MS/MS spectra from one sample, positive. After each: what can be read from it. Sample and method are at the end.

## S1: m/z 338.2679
peakList = {62.060: (100, "C2H8NO+"), 67.055: (5, "C5H7+"), 69.070: (9, "C5H9+"), 81.070: (7, "C6H9+"), 93.070: (5, "C7H9+"), 95.086: (6, "C7H11+"), 97.065: 4, 107.085: (4, "C8H11+"), 123.080: (5, "C8H11O+"), 135.116: (6, "C10H15+"), 151.075: 4, 153.127: 3, 175.148: 4, 212.128: (6, "C11H18NO3+ (C9H18 lost)"), 217.195: (8, "C16H25+ (C4H11NO3 lost)"), 259.205: (7, "C18H27O+ (C2H9NO2 lost)"), 320.258: (41, "C20H34NO2+ (H2O lost)"), 338.268: (46, "C20H36NO3+ (precursor)")}
A weak lead: NAE 18:3;O, C20H35NO3, [M+H]+. Observed at 14.3 min.

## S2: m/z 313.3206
peakList = {51.069: 4, 57.070: (4, "C4H9+"), 63.071: 5, 75.984: 5, 86.097: (86, "C5H12N+"), 95.086: (7, "C7H11+"), 102.936: 5, 103.123: (8, "C5H15N2+"), 155.069: 6, 179.068: 7, 179.138: 6, 179.153: 9, 189.106: 4, 227.911: 6, 296.295: (25, "C19H38NO+ (NH3 lost)"), 304.041: 4, 313.320: (100, "C19H41N2O+ (precursor)")}
Likely formula C19H40N2O ([M+H]+, ion C19H41N2O+). This scan alone may not settle the call. Observed at 14.4 min.

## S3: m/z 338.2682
peakList = {62.061: (100, "C2H8NO+"), 69.070: (9, "C5H9+"), 81.070: (5, "C6H9+"), 93.070: (7, "C7H9+"), 95.085: (7, "C7H11+"), 119.085: (5, "C9H11+"), 123.965: 5, 135.117: (6, "C10H15+"), 155.067: 5, 179.087: 5, 179.103: 5, 179.139: 7, 179.149: 5, 226.260: 5, 259.205: (6, "C18H27O+ (C2H9NO2 lost)"), 278.336: 5, 320.257: (25, "C20H34NO2+ (H2O lost)"), 338.268: (36, "C20H36NO3+ (precursor)")}
A weak lead: NAE 18:3;O, C20H35NO3, [M+H]+. Observed at 14.4 min.

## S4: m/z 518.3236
peakList = {60.081: (8, "C3H10N+"), 86.072: 6, 86.097: (8, "C5H12N+"), 94.020: 5, 123.938: 7, 135.084: 8, 179.112: 8, 179.126: 10, 179.150: 7, 179.160: 8, 179.843: 5, 184.073: (100, "C5H15NO4P+"), 251.194: 6, 399.966: 6, 472.028: 6, 502.985: 6, 508.838: 6, 518.323: (17, "C26H49NO7P+ (precursor)")}
A weak lead: LPC 18:3, C26H48NO7P, [M+H]+. Observed at 14.4 min.

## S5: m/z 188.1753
peakList = {53.955: 4, 58.066: (7, "C3H8N+ (C6H14N2O lost)"), 65.992: 5, 72.081: (100, "C4H10N+ (C5H12N2O lost)"), 100.076: (66, "C5H10NO+ (C4H12N2 lost)"), 114.091: (26, "C6H12NO+ (C3H10N2 lost)"), 116.099: 6, 117.102: (11, "C5H13N2O+ (C4H9N lost)"), 171.149: (42, "C9H19N2O+ (NH3 lost)"), 176.832: 4, 179.108: 7, 179.136: 6, 179.159: 10, 179.167: 9, 188.175: (33, "C9H22N3O+ (precursor)")}
Likely N8-Acetylspermidine, CC(=O)NCCCCNCCCN or a close isomer (C9H21N3O, [M+H]+). Class: Carboximidic acids and derivatives. Observed at 14.4 min.
Ranked candidates for C9H21N3O [M+H]+: 0.30 N1-Acetylspermidine, CC(=O)NCCCNCCCCN; 0.06 N8-Acetylspermidine, CC(=O)NCCCCNCCCN; 0.64 none of these

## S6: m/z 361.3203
peakList = {69.070: (11, "C5H9+"), 75.982: 5, 81.070: (6, "C6H9+"), 84.081: (12, "C5H10N+"), 86.097: (90, "C5H12N+"), 103.123: (7, "C5H15N2+"), 133.101: (4, "C10H13+"), 148.183: 4, 155.065: 4, 179.108: 7, 179.122: 5, 179.158: 4, 180.884: 4, 217.194: (7, "C16H25+ (C7H16N2O lost)"), 258.201: 4, 304.055: 7, 344.295: (4, "C23H38NO+ (NH3 lost)"), 361.321: (100, "C23H41N2O+ (precursor)")}
Tentative composition C23H41N2O+. Observed at 14.4 min.

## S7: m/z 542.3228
peakList = {60.081: (4, "C3H10N+"), 86.097: (12, "C5H12N+"), 125.000: 3, 179.154: 3, 179.164: 3, 184.073: (100, "C5H15NO4P+"), 304.053: 2, 542.323: (20, "C28H49NO7P+ (precursor)")}
Likely the lipid LPC 20:5 (C28H48NO7P, [M+H]+). This scan alone may not settle the call. Observed at 14.5 min.

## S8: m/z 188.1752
peakList = {58.066: (13, "C3H8N+ (C6H14N2O lost)"), 62.896: 7, 65.070: 6, 68.921: 6, 69.023: 6, 72.081: (100, "C4H10N+ (C5H12N2O lost)"), 75.987: 7, 100.076: (88, "C5H10NO+ (C4H12N2 lost)"), 112.112: (7, "C7H14N+ (C2H8N2O lost)"), 114.091: (20, "C6H12NO+ (C3H10N2 lost)"), 117.102: (15, "C5H13N2O+ (C4H9N lost)"), 142.971: 8, 171.149: (50, "C9H19N2O+ (NH3 lost)"), 188.175: (46, "C9H22N3O+ (precursor)")}
Likely N8-Acetylspermidine, CC(=O)NCCCCNCCCN or a close isomer (C9H21N3O, [M+H]+). Class: Carboximidic acids and derivatives. Observed at 14.5 min.
Ranked candidates for C9H21N3O [M+H]+: 0.30 N1-Acetylspermidine, CC(=O)NCCCNCCCCN; 0.06 N8-Acetylspermidine, CC(=O)NCCCCNCCCN; 0.64 none of these

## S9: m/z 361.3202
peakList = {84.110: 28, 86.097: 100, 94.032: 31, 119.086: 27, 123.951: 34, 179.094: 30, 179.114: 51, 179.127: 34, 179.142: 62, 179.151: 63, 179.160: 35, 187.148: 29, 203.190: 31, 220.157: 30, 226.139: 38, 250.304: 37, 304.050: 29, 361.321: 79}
Tentative composition C23H41N2O+. This scan alone may not settle the call. Observed at 14.5 min.

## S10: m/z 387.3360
peakList = {67.055: (6, "C5H7+"), 69.070: (8, "C5H9+"), 84.081: (10, "C5H10N+"), 86.097: (100, "C5H12N+"), 91.055: (4, "C7H7+"), 93.070: (6, "C7H9+"), 96.878: 4, 103.123: (9, "C5H15N2+"), 115.137: 4, 155.066: 4, 179.117: (5, "C10H15N2O+"), 179.146: 5, 179.154: (6, "C11H19N2+"), 179.164: 4, 215.875: 4, 257.233: 4, 304.044: 6, 387.336: (94, "C25H43N2O+ (precursor)")}
Likely formula C25H42N2O ([M+H]+, ion C25H43N2O+). Observed at 14.5 min.

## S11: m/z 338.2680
peakList = {62.061: (100, "C2H8NO+"), 67.055: (10, "C5H7+"), 69.070: 3, 79.054: 3, 81.070: (8, "C6H9+"), 88.039: (5, "C3H6NO2+"), 93.070: (7, "C7H9+"), 95.086: (7, "C7H11+"), 105.070: 3, 109.101: (6, "C8H13+"), 179.151: 4, 179.160: 5, 212.128: 3, 217.195: (6, "C16H25+ (C4H11NO3 lost)"), 259.205: (4, "C18H27O+ (C2H9NO2 lost)"), 304.048: 3, 320.258: (22, "C20H34NO2+ (H2O lost)"), 338.268: (22, "C20H36NO3+ (precursor)")}
A weak lead: NAE 18:3;O, C20H35NO3, [M+H]+. Observed at 14.5 min.

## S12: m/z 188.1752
peakList = {58.066: (11, "C3H8N+ (C6H14N2O lost)"), 68.921: 5, 71.978: 5, 72.081: (100, "C4H10N+ (C5H12N2O lost)"), 75.985: 6, 94.040: 5, 100.076: (74, "C5H10NO+ (C4H12N2 lost)"), 114.091: (10, "C6H12NO+ (C3H10N2 lost)"), 117.102: (10, "C5H13N2O+ (C4H9N lost)"), 123.954: 6, 123.959: 7, 135.085: 6, 151.838: 5, 171.149: (44, "C9H19N2O+ (NH3 lost)"), 179.118: 6, 179.152: 10, 179.161: 7, 188.176: (40, "C9H22N3O+ (precursor)")}
Tentatively N1-Acetylspermidine, CC(=O)NCCCNCCCCN (C9H21N3O, [M+H]+). Class: Carboximidic acids and derivatives. Observed at 14.5 min.
Ranked candidates for C9H21N3O [M+H]+: 0.51 N1-Acetylspermidine, CC(=O)NCCCNCCCCN; 0.49 none of these

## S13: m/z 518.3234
peakList = {75.984: 7, 81.950: 5, 86.097: (9, "C5H12N+"), 113.085: 6, 155.068: 8, 179.092: 8, 179.124: 6, 179.151: 8, 179.159: 12, 179.169: 8, 184.073: (100, "C5H15NO4P+"), 204.899: 6, 228.842: 11, 253.155: (6, "C11H26O4P+"), 304.895: 6, 379.207: 6, 518.322: (21, "C26H49NO7P+ (precursor)")}
Likely the lipid LPC 18:3 (C26H48NO7P, [M+H]+). Observed at 14.5 min.

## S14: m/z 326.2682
peakList = {62.060: (100, "C2H8NO+"), 67.055: (8, "C5H7+"), 81.070: (9, "C6H9+"), 88.039: (10, "C3H6NO2+"), 95.085: (9, "C7H11+"), 107.085: (4, "C8H11+"), 109.101: (4, "C8H13+"), 121.101: 3, 135.116: 3, 179.152: 4, 205.194: 3, 223.869: 6, 229.194: 4, 247.204: 4, 304.038: 4, 304.057: 4, 308.258: (16, "C19H34NO2+ (H2O lost)"), 326.268: (17, "C19H36NO3+ (precursor)")}
A weak lead: NAE 17:2;O, C19H35NO3, [M+H]+. Observed at 14.6 min.

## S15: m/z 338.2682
peakList = {62.061: (100, "C2H8NO+"), 67.055: (7, "C5H7+"), 81.070: (11, "C6H9+"), 88.039: (10, "C3H6NO2+"), 95.085: (10, "C7H11+"), 123.912: 7, 155.074: 7, 179.114: 8, 179.125: 9, 179.140: 7, 179.161: 7, 179.170: 6, 179.852: 7, 217.195: (7, "C16H25+ (C4H11NO3 lost)"), 304.039: 12, 309.038: 6, 320.257: (14, "C20H34NO2+ (H2O lost)"), 338.267: (10, "C20H36NO3+ (precursor)")}
A weak lead: NAE 18:3;O, C20H35NO3, [M+H]+. Observed at 14.6 min.

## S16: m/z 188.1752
peakList = {58.066: (16, "C3H8N+ (C6H14N2O lost)"), 64.032: 5, 72.081: (100, "C4H10N+ (C5H12N2O lost)"), 75.988: 6, 94.031: 7, 94.034: 6, 100.076: (79, "C5H10NO+ (C4H12N2 lost)"), 114.091: (14, "C6H12NO+ (C3H10N2 lost)"), 117.102: (9, "C5H13N2O+ (C4H9N lost)"), 140.911: 7, 169.869: 6, 171.149: (52, "C9H19N2O+ (NH3 lost)"), 179.110: 8, 179.148: 8, 179.156: 14, 188.175: (56, "C9H22N3O+ (precursor)")}
Tentatively N1-Acetylspermidine, CC(=O)NCCCNCCCCN (C9H21N3O, [M+H]+). Class: Carboximidic acids and derivatives. Observed at 14.7 min.
Ranked candidates for C9H21N3O [M+H]+: 0.51 N1-Acetylspermidine, CC(=O)NCCCNCCCCN; 0.49 none of these

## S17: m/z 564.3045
peakList = {75.989: 4, 86.096: (18, "C5H12N+"), 104.107: (100, "C5H14NO+"), 123.967: 4, 146.981: (20, "C2H5NaO4P+"), 179.130: 3, 179.146: 6, 179.156: 5, 179.166: 3, 205.203: 4, 225.771: 6, 246.827: 4, 286.691: 3, 304.053: 5, 383.205: 3, 470.146: 3, 505.232: (25, "C25H39NaO7P+ (C3H9N lost)"), 564.304: (71, "C28H48NNaO7P+ (precursor)")}
A weak lead: LPC 20:5, C28H48NO7P, [M+Na]+. Observed at 14.7 min.

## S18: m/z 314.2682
peakList = {62.060: (100, "C2H8NO+"), 67.055: 3, 69.070: (4, "C5H9+"), 70.029: 2, 81.070: (5, "C6H9+"), 88.039: (9, "C3H6NO2+"), 95.086: (5, "C7H11+"), 97.101: 2, 109.101: 3, 217.195: 2, 296.258: (24, "C18H34NO2+ (H2O lost)"), 314.268: (17, "C18H36NO3+ (precursor)")}
Likely formula C18H35NO3 ([M+H]+, ion C18H36NO3+). Class: Organonitrogen compounds. Observed at 14.7 min.

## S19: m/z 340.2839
peakList = {62.060: (100, "C2H8NO+"), 67.055: 4, 69.070: (5, "C5H9+"), 81.070: (5, "C6H9+"), 83.086: 3, 85.865: 3, 95.085: 3, 109.101: 3, 179.146: 2, 179.155: 4, 196.133: (8, "C11H18NO2+ (C9H20O lost)"), 214.144: (14, "C11H20NO3+ (C9H18 lost)"), 224.979: 5, 261.221: 4, 304.051: 3, 322.273: (35, "C20H36NO2+ (H2O lost)"), 323.257: 3, 340.284: (47, "C20H38NO3+ (precursor)")}
A weak lead: NAE 18:2;O, C20H37NO3, [M+H]+. Observed at 14.7 min.

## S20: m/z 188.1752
peakList = {58.066: (18, "C3H8N+ (C6H14N2O lost)"), 62.941: 6, 72.081: (100, "C4H10N+ (C5H12N2O lost)"), 75.991: 8, 97.024: 6, 100.076: (65, "C5H10NO+ (C4H12N2 lost)"), 114.091: (16, "C6H12NO+ (C3H10N2 lost)"), 117.102: (8, "C5H13N2O+ (C4H9N lost)"), 138.960: 7, 155.085: 6, 171.149: (47, "C9H19N2O+ (NH3 lost)"), 179.861: 6, 188.175: (42, "C9H22N3O+ (precursor)")}
Likely N8-Acetylspermidine, CC(=O)NCCCCNCCCN or a close isomer (C9H21N3O, [M+H]+). Class: Carboximidic acids and derivatives. Observed at 14.7 min.
Ranked candidates for C9H21N3O [M+H]+: 0.30 N1-Acetylspermidine, CC(=O)NCCCNCCCCN; 0.06 N8-Acetylspermidine, CC(=O)NCCCCNCCCN; 0.64 none of these

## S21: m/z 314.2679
peakList = {57.070: 2, 62.060: (100, "C2H8NO+"), 67.055: (4, "C5H7+"), 69.070: (4, "C5H9+"), 70.029: 3, 81.070: (6, "C6H9+"), 83.086: 2, 88.039: (11, "C3H6NO2+"), 95.086: (8, "C7H11+"), 109.101: 4, 119.085: 2, 133.101: 2, 217.195: 4, 296.258: (24, "C18H34NO2+ (H2O lost)"), 314.268: (18, "C18H36NO3+ (precursor)")}
Likely formula C18H35NO3 ([M+H]+, ion C18H36NO3+). Class: Organonitrogen compounds. Observed at 14.7 min.

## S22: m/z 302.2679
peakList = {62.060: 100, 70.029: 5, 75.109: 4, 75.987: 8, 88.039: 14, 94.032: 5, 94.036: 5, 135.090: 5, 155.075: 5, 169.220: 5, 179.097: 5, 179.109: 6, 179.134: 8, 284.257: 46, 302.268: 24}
Precursor loses H2O to 284.257. Low-mass fragments fit 88.039 C3H6NO2+. Observed at 14.8 min.

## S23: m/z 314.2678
peakList = {62.060: (100, "C2H8NO+"), 67.055: (4, "C5H7+"), 69.070: 3, 70.029: 2, 81.070: (6, "C6H9+"), 83.086: 2, 88.039: (10, "C3H6NO2+"), 95.086: (8, "C7H11+"), 109.101: (4, "C8H13+"), 133.101: 2, 217.195: 4, 278.247: 2, 296.258: (24, "C18H34NO2+ (H2O lost)"), 314.268: (18, "C18H36NO3+ (precursor)")}
Likely formula C18H35NO3 ([M+H]+, ion C18H36NO3+). Class: Organonitrogen compounds. Observed at 14.8 min.

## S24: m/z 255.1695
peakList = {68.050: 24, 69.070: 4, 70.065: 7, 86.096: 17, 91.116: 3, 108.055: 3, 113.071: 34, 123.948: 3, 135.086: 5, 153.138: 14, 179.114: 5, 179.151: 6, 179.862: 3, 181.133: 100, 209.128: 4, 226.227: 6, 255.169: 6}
Ranked ion formulas (unconfirmed): C13H23N2O3+, score 0.77. Top candidate: [M+H]+ of C13H22N2O3. If C13H23N2O3+: fragments: 181.133 C10H17N2O+, 153.138 C9H17N2+, 113.071 C5H9N2O+, 86.096 C5H12N+, 70.065 C4H8N+, 68.050 C4H6N+. Observed at 14.8 min.

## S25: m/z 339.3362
peakList = {62.060: (70, "C2H8NO+"), 63.064: 9, 67.055: (8, "C5H7+"), 69.070: (14, "C5H9+"), 81.070: (10, "C6H9+"), 86.097: (80, "C5H12N+"), 88.039: 7, 94.073: 6, 103.123: (9, "C5H15N2+"), 121.101: (7, "C9H13+"), 133.101: (6, "C10H13+"), 179.154: (7, "C11H19N2+ (C10H24O lost)"), 218.198: 10, 225.101: 8, 304.047: 6, 321.261: 13, 322.310: (16, "C21H40NO+ (NH3 lost)"), 339.336: (100, "C21H43N2O+ (precursor)")}
Likely formula C21H42N2O ([M+H]+, ion C21H43N2O+). Observed at 14.8 min.

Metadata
Study design: Untargeted comparative metabolomics of C. elegans wild type and hacl-1 alpha-oxidation mutants, including citronellic acid supplementation and cyclopropane-lipid-deficient bacterial diet. These runs are pooled samples used for MS/MS acquisition.
Method: positive ionization, MS/MS, C18 HPLC-HRMS
Run type: pooled QC
Data set: Comparative metabolomics with Metaboseek reveals functions of peroxisomal alpha-oxidation in C. elegans
Accession: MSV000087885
